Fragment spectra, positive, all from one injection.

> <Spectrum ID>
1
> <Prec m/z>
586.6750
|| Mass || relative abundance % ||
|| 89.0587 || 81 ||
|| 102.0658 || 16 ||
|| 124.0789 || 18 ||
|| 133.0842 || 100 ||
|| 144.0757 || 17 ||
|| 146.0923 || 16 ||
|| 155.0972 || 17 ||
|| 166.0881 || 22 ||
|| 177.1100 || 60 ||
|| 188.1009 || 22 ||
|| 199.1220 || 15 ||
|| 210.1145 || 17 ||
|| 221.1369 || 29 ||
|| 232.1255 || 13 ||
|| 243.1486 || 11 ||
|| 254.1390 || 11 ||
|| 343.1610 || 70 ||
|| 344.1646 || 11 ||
Small ions: 144.0757 C5H10N3O2+, 89.0587 C4H9O2+. It comes off at 3.8 min.

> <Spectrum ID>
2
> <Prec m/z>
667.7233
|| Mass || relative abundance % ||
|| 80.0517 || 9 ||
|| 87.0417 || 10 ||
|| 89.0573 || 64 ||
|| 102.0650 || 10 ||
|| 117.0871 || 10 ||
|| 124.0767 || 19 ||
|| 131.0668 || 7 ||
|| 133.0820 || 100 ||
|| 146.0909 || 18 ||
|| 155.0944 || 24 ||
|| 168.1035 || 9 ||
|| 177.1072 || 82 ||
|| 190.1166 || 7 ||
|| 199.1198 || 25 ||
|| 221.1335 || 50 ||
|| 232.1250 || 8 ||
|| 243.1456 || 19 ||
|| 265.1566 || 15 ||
Small ions: 124.0767 C7H10NO+, 102.0650 C3H8N3O+. It comes off at 3.9 min.

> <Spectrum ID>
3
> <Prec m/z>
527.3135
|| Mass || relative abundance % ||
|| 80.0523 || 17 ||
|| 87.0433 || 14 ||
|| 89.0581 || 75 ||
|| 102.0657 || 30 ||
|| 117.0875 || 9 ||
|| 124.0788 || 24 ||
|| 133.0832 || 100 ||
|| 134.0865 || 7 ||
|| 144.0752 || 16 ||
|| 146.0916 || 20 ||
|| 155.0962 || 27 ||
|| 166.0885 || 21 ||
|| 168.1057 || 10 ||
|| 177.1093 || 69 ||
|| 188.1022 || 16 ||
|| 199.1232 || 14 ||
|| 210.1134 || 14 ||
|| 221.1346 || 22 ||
Small ions: 146.0916 C5H12N3O2+, 87.0433 C4H7O2+. It comes off at 3.9 min.

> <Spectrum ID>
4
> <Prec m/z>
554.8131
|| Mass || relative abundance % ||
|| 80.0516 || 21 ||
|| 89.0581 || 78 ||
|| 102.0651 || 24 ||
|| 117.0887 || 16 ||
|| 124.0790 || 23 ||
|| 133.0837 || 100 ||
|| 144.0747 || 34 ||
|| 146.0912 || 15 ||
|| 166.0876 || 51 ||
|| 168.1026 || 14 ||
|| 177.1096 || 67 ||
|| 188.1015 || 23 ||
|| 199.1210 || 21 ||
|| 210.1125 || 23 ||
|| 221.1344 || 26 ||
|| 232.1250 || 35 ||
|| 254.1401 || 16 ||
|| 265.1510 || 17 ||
Small ions: 166.0876 C9H12NO2+, 102.0651 C3H8N3O+. It comes off at 4.0 min.

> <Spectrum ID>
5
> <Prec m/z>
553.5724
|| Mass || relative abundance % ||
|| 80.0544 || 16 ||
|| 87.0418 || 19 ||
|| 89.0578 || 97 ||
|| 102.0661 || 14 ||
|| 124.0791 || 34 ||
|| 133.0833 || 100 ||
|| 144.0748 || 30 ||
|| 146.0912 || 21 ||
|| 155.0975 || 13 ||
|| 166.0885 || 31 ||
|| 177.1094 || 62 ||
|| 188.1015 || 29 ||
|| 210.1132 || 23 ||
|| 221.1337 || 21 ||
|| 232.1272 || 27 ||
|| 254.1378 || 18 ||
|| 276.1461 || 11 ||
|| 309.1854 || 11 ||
Small ions: 146.0912 C5H12N3O2+. It comes off at 4.0 min.

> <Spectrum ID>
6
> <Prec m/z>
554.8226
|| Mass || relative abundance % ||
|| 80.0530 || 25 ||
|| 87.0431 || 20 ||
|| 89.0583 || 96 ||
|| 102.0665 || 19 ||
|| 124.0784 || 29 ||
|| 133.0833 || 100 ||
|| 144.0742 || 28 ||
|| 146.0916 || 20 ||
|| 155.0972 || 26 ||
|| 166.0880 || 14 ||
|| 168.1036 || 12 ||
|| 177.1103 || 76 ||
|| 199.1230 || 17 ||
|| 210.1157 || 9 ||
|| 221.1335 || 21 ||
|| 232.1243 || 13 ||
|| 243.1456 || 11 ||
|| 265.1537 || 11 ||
Small ions: 146.0916 C5H12N3O2+, 87.0431 C4H7O2+. It comes off at 4.0 min.

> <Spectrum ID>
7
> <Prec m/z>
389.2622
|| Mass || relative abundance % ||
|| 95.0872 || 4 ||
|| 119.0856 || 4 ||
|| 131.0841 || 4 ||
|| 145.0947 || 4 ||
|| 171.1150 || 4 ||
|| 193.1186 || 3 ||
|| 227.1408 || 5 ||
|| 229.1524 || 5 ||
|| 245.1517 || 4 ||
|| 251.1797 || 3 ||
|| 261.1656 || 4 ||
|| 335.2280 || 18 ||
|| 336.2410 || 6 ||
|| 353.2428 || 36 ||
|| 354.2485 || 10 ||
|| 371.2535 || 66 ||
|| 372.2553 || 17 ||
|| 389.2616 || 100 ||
Mass differences fit H2O to 371.2535, 2 H2O to 353.2428. Small ions: 119.0856 C9H11+. Ranked ion formulas (unconfirmed): C19H37N2O6+ (62% of fragment height). It comes off at 4.0 min.

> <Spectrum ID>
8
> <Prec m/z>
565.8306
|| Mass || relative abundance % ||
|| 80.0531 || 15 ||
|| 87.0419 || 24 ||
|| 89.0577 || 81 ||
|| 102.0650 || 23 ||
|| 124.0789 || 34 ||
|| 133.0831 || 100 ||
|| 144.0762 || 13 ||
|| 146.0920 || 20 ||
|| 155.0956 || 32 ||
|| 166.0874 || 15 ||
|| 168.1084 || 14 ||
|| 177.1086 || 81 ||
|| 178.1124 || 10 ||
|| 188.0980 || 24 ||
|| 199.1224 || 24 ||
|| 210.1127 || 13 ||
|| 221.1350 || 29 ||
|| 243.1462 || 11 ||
Small ions: 144.0762 C5H10N3O2+, 102.0650 C3H8N3O+. It comes off at 4.0 min.

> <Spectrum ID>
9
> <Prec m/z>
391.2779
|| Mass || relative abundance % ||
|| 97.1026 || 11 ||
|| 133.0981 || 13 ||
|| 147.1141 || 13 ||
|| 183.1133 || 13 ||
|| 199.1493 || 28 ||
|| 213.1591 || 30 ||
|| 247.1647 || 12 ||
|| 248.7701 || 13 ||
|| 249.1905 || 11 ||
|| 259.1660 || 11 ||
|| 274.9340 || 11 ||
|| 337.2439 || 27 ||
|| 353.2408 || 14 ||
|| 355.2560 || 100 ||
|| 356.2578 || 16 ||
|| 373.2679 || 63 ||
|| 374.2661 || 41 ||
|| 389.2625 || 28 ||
Mass differences fit H2O to 373.2679, 2 H2O to 355.2560, 3 H2O to 337.2439. It comes off at 4.0 min.

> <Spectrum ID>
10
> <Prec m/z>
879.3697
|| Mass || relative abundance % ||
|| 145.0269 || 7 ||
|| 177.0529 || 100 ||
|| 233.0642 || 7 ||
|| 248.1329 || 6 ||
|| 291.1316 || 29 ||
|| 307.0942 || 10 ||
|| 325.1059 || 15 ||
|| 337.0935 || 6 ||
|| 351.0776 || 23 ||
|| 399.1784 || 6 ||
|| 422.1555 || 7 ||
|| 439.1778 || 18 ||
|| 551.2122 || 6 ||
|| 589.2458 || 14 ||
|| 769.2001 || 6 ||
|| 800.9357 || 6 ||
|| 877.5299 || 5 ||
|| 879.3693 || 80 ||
Tentative composition C44H55N4O15+. A better scan would help confirm this. Confidence 0.67. It comes off at 4.1 min.

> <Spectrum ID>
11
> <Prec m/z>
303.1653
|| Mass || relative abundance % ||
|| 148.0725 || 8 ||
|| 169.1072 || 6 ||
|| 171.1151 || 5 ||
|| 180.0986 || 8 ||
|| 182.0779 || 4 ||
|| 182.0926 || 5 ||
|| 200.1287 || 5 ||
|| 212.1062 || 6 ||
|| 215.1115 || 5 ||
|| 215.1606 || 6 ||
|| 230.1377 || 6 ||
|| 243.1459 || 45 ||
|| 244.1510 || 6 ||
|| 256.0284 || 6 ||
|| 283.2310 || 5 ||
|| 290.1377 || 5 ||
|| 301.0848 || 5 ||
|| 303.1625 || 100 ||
Ranked ion formulas (unconfirmed): C12H23N4O5+ (56% of fragment height). It comes off at 4.1 min.

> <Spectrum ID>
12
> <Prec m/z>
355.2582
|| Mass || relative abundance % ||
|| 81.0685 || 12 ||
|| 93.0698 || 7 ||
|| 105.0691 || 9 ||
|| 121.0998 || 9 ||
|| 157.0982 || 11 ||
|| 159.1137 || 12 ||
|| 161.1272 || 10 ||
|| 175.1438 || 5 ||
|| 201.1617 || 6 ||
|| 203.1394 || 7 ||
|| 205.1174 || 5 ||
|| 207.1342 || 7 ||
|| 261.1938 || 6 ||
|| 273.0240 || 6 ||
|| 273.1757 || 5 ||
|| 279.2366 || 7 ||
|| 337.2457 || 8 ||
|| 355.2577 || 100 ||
Tentative composition C22H36NaO2+. A better scan would help confirm this. It comes off at 4.1 min.

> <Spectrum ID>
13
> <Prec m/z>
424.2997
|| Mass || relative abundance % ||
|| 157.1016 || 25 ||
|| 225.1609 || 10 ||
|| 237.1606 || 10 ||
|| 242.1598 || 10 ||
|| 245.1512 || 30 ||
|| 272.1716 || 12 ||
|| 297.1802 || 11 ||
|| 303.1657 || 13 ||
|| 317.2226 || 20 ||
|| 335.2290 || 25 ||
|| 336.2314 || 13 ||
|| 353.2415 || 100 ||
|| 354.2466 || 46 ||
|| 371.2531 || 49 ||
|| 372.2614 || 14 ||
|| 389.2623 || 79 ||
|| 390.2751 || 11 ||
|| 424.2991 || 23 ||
Mass differences fit H2O + NH3 to 389.2623. Small ions: 157.1016 C12H13+. It comes off at 4.2 min.

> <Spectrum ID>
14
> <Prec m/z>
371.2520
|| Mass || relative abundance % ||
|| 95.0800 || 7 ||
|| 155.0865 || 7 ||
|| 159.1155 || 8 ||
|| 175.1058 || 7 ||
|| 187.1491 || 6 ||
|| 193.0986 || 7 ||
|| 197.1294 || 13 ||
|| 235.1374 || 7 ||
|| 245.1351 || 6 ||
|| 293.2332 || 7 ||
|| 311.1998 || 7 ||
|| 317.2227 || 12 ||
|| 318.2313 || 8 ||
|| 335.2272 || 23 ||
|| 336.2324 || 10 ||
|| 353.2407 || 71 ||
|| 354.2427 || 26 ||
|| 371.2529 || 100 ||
Mass differences fit H2O to 353.2407. Small ions: 155.0865 C12H11+. It comes off at 4.2 min.

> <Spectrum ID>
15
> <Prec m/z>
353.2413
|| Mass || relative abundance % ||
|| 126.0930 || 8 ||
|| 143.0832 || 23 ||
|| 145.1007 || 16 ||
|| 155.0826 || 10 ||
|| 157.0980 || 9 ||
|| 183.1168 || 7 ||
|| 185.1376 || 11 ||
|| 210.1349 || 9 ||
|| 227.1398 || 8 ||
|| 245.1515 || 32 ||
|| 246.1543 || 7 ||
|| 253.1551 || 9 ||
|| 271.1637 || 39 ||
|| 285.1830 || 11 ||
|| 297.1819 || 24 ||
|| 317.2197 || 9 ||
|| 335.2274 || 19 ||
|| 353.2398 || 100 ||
Mass differences fit 2 H2O to 317.2197. Ranked ion formulas (unconfirmed): C19H33N2O4+ (63% of fragment height). It comes off at 4.2 min.

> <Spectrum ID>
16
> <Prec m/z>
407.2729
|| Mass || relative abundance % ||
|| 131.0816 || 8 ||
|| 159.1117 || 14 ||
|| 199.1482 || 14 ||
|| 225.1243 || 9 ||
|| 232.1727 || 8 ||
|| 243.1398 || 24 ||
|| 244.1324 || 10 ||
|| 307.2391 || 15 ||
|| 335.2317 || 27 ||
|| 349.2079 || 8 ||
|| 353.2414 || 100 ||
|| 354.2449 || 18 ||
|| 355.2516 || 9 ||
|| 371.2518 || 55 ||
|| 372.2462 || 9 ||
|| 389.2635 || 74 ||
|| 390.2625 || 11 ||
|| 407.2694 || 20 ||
Mass differences fit H2O to 389.2635, 2 H2O to 371.2518, 3 H2O to 353.2414. It comes off at 4.2 min.

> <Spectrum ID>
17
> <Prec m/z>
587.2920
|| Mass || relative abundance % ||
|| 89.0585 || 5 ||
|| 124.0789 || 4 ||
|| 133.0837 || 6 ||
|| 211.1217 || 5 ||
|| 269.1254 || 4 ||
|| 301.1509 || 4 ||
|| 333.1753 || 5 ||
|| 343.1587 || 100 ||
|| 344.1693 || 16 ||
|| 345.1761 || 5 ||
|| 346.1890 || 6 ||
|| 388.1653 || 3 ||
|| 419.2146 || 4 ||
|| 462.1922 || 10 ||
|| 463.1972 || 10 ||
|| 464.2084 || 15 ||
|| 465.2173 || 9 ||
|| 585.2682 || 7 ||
Tentative composition C33H39N4O6+. A better scan would help confirm this. Confidence 0.68. It comes off at 4.3 min.
Chance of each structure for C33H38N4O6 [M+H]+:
- 30% C=CC1=C(C)C(Cc2[nH]c(C=c3[nH]c(=CC4=NC(=O)C(C)C4=CC)c(C)c3CCC(=O)O)c(CCC(=O)O)c2C)NC1=O
- 70% something else
Annotated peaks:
- 465.2173: C30H29N2O3+ (C3H10N2O3 lost)
- 464.2084: C27H30NO6+ (C6H9N3 lost)
- 463.1972: C25H27N4O5+ (C8H12O lost)
- 462.1922: C27H28NO6+ (C6H11N3 lost)
- 345.1761: C14H25N4O6+
- 343.1587: C14H23N4O6+
- 333.1753: C13H25N4O6+
- 211.1217: C14H15N2+

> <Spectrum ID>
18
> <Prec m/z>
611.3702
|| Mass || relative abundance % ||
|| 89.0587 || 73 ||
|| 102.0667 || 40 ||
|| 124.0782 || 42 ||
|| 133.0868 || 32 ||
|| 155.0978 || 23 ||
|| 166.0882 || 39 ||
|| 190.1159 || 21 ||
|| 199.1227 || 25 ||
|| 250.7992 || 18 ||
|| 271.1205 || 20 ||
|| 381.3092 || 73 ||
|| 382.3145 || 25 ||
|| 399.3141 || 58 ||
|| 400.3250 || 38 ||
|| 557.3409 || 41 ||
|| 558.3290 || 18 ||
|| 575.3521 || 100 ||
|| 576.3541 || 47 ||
Mass differences fit 2 H2O to 575.3521, 3 H2O to 557.3409. Small ions: 89.0587 C4H9O2+. It comes off at 4.3 min.

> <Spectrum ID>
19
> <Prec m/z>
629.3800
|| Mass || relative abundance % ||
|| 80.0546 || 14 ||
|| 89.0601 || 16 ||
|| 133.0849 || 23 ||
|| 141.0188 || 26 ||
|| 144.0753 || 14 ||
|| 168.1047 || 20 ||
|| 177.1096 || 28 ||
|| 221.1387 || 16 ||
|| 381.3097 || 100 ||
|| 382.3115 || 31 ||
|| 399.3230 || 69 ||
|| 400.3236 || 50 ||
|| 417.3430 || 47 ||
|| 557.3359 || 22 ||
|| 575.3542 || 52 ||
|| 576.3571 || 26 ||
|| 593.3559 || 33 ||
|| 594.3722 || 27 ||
Mass differences fit 2 H2O to 593.3559. Small ions: 89.0601 C4H9O2+. It comes off at 4.3 min.

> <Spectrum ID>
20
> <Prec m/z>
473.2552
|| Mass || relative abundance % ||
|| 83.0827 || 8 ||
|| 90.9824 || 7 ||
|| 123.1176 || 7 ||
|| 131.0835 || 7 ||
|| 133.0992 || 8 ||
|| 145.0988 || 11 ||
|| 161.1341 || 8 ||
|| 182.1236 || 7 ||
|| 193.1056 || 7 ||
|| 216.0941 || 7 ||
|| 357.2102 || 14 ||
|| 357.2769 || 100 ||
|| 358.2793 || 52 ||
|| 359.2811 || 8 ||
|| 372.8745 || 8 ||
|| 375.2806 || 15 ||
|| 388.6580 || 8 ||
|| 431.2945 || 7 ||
Composition C24H41O7S+; not identified further. A better scan would help confirm this. Some main peaks are unassigned, so the spectrum may be mixed. It comes off at 4.4 min.

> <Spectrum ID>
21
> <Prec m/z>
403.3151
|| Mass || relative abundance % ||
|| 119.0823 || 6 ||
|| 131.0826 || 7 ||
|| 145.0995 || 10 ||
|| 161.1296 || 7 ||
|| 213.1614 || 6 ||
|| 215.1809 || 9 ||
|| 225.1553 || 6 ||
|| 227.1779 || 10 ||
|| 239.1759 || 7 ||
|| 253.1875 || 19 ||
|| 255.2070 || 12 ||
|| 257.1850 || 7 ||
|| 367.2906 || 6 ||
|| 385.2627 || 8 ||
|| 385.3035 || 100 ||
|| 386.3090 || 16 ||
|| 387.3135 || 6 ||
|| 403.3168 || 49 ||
Tentative composition C21H43N2O5+. A better scan would help confirm this. Confidence 0.72. It comes off at 4.4 min.
Annotated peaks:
- 403.3168: C21H43N2O5+ (precursor)
- 385.3035: C21H41N2O4+ (H2O lost)
- 257.1850: C13H25N2O3+ (C8H18O2 lost)
- 255.2070: C14H27N2O2+ (C7H16O3 lost)
- 215.1809: C16H23+ (C5H20N2O5 lost)
- 213.1614: C11H21N2O2+ (C10H22O3 lost)
- 161.1296: C7H17N2O2+
- 131.0826: C5H11N2O2+
- 119.0823: C4H11N2O2+

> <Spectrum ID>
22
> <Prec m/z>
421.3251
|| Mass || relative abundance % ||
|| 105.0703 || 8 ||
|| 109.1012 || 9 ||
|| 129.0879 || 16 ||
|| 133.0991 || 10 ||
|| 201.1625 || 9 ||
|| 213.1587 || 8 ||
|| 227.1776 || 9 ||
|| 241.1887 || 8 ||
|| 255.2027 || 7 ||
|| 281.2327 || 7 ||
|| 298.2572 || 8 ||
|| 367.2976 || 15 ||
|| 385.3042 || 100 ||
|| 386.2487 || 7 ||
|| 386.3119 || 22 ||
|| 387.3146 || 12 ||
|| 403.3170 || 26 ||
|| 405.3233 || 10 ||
Mass differences fit 2 H2O to 385.3042. Small ions: 109.1012 C8H13+, 105.0703 C8H9+. Ranked ion formulas (unconfirmed): C21H45N2O6+ (54% of fragment height). It comes off at 4.4 min.

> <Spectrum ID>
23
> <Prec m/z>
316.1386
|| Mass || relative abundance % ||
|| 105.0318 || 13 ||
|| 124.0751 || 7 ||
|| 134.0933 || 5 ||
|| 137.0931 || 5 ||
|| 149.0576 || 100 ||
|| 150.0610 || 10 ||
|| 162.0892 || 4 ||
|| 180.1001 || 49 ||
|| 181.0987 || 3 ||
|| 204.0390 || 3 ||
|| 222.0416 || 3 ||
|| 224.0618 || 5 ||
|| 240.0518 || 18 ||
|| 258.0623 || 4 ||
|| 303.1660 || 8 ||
Tentative composition C17H19N2O4+. The selected precursor is its M+1 isotope peak. It comes off at 4.7 min.

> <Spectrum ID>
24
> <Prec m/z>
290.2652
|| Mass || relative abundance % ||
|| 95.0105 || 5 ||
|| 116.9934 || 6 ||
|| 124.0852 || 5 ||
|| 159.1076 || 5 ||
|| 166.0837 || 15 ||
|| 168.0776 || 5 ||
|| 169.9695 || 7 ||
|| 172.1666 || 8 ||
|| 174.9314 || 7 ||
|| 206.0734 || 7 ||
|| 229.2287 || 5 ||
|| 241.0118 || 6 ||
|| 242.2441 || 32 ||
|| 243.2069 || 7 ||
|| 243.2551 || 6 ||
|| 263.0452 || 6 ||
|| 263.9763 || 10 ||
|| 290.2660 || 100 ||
Unknown. It comes off at 4.7 min.

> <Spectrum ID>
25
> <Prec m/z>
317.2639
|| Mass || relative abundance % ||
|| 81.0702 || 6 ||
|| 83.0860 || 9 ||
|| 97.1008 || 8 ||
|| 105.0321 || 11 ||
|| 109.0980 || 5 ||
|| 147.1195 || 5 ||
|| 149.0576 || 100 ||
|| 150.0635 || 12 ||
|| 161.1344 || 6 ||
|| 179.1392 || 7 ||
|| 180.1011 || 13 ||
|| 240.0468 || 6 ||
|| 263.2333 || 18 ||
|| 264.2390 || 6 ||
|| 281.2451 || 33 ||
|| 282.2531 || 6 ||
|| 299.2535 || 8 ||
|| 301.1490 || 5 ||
Mass differences fit 3 H2O to 263.2333. Small ions: 97.1008 C7H13+, 83.0860 C6H11+, 81.0702 C6H9+. It comes off at 4.7 min.

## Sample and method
Organism: Homo sapiens
Instrument: impact
Sample metadata: clinical group: healthy; method: C18 reverse phase, ESI positive, Maxis Impact HD; time: day 6; material: feces; extract: ethanol-water (9:1)
Project: Malawi Legume Study
Tags: Stool, metabolomics
Repository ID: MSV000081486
